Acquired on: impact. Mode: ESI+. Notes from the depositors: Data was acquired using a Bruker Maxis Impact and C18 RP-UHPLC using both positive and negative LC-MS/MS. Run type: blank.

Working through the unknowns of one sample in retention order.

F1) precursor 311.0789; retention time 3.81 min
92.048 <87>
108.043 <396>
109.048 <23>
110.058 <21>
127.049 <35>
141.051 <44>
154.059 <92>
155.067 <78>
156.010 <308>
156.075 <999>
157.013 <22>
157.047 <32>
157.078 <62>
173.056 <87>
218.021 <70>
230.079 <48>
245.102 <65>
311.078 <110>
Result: Likely Sulfadimethoxine, COc1cc(NS(=O)(=O)c2ccc(N)cc2)nc(OC)n1 (C12H14N4O4S, [M+H]+). Likely class: Benzene and substituted derivatives. (p = 0.79).
Peaks:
  92.048 C6H6N+
  154.059 C6H8N3O2+ loss of C6H7NO2S
  156.010 C6H6NO2S+ loss of C6H9N3O2
  156.075 C6H10N3O2+ loss of C6H5NO2S
  173.056 C6H9N2O4+ loss of C6H6N2S
  245.102 C12H13N4O2+ loss of H2O2S
  311.078 C12H15N4O4S+ precursor
Possible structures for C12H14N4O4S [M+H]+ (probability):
  79% Sulfadimethoxine, COc1cc(NS(=O)(=O)c2ccc(N)cc2)nc(OC)n1
  9% sulphamoprine, COc1cc(OC)nc(NS(=O)(=O)c2ccc(N)cc2)n1
  5% Sulfadoxine, COc1ncnc(NS(=O)(=O)c2ccc(N)cc2)c1OC
  7% none of these

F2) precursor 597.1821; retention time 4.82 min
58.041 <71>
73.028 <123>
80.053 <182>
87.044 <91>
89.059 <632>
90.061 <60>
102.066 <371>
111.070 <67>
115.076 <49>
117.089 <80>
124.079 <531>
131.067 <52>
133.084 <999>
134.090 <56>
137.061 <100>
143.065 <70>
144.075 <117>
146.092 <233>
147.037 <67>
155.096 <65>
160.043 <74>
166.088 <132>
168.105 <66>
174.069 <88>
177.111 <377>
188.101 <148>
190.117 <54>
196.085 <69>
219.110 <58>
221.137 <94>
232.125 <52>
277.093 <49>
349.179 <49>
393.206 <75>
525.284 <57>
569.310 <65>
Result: No annotation.

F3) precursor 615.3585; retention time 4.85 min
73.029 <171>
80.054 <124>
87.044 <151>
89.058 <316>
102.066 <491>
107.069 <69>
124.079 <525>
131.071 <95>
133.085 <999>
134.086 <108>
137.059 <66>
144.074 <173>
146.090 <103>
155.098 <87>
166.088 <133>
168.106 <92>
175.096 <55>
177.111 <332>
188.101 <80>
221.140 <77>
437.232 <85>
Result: Unknown.

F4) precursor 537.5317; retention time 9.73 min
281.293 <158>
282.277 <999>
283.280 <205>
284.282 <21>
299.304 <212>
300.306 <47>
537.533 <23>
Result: [M+H]+ of C34H68N2O2; a weak lead is N-[2-(hexadecanoylamino)ethyl]hexadecanamide, CCCCCCCCCCCCCCCC(=O)NCCNC(=O)CCCCCCCCCCCCCCC or something close to it. Likely class: Fatty Acyls. (p = 0.68).
Peaks:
  281.293 C18H37N2+
  282.277 C18H36NO+
  299.304 C18H39N2O+
  537.533 C34H69N2O2+ precursor
Possible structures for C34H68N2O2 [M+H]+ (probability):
  68% N-[2-(hexadecanoylamino)ethyl]hexadecanamide, CCCCCCCCCCCCCCCC(=O)NCCNC(=O)CCCCCCCCCCCCCCC
  32% none of these

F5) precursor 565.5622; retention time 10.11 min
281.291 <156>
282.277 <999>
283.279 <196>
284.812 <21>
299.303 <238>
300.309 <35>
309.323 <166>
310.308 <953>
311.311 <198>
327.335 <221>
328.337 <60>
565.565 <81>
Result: Likely N-[2-(hexadecanoylamino)ethyl]octadecanamide, CCCCCCCCCCCCCCCCCC(=O)NCCNC(=O)CCCCCCCCCCCCCCC or a close isomer (C36H72N2O2, [M+H]+). Likely class: Fatty Acyls. (p = 0.73).
Peaks:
  281.291 C18H37N2+
  282.277 C18H36NO+
  299.303 C18H39N2O+
  309.323 C20H41N2+
  310.308 C20H40NO+
  327.335 C20H43N2O+
  565.565 C36H73N2O2+ precursor
Possible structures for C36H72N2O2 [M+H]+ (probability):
  73% N-[2-(hexadecanoylamino)ethyl]octadecanamide, CCCCCCCCCCCCCCCCCC(=O)NCCNC(=O)CCCCCCCCCCCCCCC
  27% none of these

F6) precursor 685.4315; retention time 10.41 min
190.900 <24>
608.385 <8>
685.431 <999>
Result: Best ion formula, uncertain: C42H63NaO4P+. This ion alone may not settle the call.

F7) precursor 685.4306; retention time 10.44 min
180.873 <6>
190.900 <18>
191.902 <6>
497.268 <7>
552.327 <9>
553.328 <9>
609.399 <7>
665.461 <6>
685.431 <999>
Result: Best ion formula, uncertain: C42H63NaO4P+. This ion alone may not settle the call.

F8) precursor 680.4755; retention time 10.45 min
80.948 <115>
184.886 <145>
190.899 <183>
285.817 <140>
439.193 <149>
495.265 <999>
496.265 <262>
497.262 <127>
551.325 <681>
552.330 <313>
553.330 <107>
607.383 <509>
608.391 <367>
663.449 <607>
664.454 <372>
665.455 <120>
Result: Best ion formula, uncertain: C42H67NO4P+. Likely class: Organic phosphoric acids and derivatives. (p = 0.86).
Peaks:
  495.265 C30H40O4P+ loss of C12H27N
  496.265 C29H39NO4P+ loss of C13H28
  551.325 C34H48O4P+ loss of C8H19N
  607.383 C38H56O4P+ loss of C4H11N
  608.391 C37H55NO4P+ loss of C5H12
  663.449 C42H64O4P+ loss of NH3
  664.454 C41H63NO4P+ loss of CH4

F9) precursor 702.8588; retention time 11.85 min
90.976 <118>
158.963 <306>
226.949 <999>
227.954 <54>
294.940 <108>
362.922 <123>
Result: Likely salt cluster ion: C7H14O21P2Na9+. (p = 0.82)

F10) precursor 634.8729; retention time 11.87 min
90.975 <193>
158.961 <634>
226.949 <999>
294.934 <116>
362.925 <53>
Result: Likely inorganic or metal-containing ion. (p = 0.80)

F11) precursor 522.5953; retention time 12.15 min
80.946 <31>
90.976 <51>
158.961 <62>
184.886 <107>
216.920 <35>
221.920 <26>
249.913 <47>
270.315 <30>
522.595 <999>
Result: Likely inorganic or metal-containing ion. (p = 0.80)

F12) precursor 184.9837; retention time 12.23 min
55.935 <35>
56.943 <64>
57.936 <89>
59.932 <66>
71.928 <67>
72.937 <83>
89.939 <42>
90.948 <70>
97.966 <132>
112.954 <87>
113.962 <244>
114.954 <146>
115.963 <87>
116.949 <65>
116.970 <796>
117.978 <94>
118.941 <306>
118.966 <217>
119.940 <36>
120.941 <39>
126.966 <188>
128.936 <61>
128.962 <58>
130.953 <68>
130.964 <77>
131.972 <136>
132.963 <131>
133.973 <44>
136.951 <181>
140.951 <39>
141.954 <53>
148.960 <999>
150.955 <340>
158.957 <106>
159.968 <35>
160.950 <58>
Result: Likely inorganic or metal-containing ion. (p = 0.80)

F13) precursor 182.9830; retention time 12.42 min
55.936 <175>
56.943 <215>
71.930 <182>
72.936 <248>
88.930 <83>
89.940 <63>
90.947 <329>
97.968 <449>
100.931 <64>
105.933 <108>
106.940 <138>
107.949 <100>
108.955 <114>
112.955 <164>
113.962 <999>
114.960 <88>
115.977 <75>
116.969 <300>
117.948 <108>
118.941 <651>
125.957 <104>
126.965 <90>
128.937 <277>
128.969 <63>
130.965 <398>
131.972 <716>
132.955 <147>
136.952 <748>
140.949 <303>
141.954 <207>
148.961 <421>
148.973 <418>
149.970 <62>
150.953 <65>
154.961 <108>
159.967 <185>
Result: Likely inorganic or metal-containing ion. (p = 0.80)
